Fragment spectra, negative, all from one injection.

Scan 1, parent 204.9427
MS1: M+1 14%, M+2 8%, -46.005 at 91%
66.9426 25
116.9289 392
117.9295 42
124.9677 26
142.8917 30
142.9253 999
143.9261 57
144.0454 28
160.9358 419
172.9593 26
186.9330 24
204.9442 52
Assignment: Likely inorganic or metal-containing ion. It comes off at 16.2 min. Collision energy 40.

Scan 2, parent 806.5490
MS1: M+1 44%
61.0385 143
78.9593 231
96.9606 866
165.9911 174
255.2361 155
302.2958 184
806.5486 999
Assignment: A weak lead: SHexCer 36:1;O2, C42H81NO11S, [M-H]-. It comes off at 16.2 min. Collision energy 40.
Annotated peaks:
  m/z 96.9606 HO4S-
  m/z 806.5486 C42H80NO11S- (precursor)

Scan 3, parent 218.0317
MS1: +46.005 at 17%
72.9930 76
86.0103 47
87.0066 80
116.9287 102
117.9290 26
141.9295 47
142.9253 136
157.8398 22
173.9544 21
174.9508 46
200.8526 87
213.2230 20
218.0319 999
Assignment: Likely inorganic or metal-containing ion. It comes off at 16.2 min. Collision energy 40.

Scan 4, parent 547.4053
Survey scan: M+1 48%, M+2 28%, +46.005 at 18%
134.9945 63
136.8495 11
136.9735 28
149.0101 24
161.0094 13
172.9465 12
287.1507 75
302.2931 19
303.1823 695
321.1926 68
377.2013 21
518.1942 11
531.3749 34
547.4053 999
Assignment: Ranked ion formulas (unconfirmed): C30H59O6S- (56% of fragment height). Top candidate: [M-H]- of C30H60O6S. Assuming C30H59O6S-: fragments: 531.3749 C29H55O6S-, 303.1823 C15H27O6-, 287.1507 C14H23O6-, 134.9945 C3H3O6-. It comes off at 16.2 min. Collision energy 40.

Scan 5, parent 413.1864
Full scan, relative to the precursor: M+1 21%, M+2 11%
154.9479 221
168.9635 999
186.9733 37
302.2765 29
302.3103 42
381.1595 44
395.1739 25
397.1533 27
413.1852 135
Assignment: Ranked ion formulas (unconfirmed): C17H33O9S- (47% of fragment height). It comes off at 16.2 min. Collision energy 40.

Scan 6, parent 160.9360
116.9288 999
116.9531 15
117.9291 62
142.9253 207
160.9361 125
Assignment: Likely inorganic or metal-containing ion. It comes off at 16.2 min. Collision energy 40.

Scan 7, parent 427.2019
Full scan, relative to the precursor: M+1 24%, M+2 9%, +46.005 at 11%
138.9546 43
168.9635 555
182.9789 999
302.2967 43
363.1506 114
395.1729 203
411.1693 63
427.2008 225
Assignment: Ranked ion formulas (unconfirmed): C18H35O9S- (65% of fragment height). It comes off at 16.2 min. Collision energy 40.

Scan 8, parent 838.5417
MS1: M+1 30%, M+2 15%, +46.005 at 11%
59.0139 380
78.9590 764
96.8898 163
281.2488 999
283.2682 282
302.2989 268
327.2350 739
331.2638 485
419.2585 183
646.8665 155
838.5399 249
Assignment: Lipid PE 44:10 (C49H78NO8P, [M-H]-); chains and positions are not fixed. A better scan would help confirm this. It comes off at 16.2 min. Collision energy 40.
Annotated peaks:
  m/z 59.0139 C2H3O2-
  m/z 78.9590 O3P-
  m/z 281.2488 C18H33O2-
  m/z 419.2585 C21H40O6P-
  m/z 838.5399 C49H77NO8P- (precursor)

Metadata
Sample origin: Mus musculus
MS platform: Thermo Q Exactive HF hybrid Orbitrap
Sample: material: anterior cingulate cortex; genotype: FMR1 knockout; sample source: Anterior Cingulate Cortex; treatment: KO
Data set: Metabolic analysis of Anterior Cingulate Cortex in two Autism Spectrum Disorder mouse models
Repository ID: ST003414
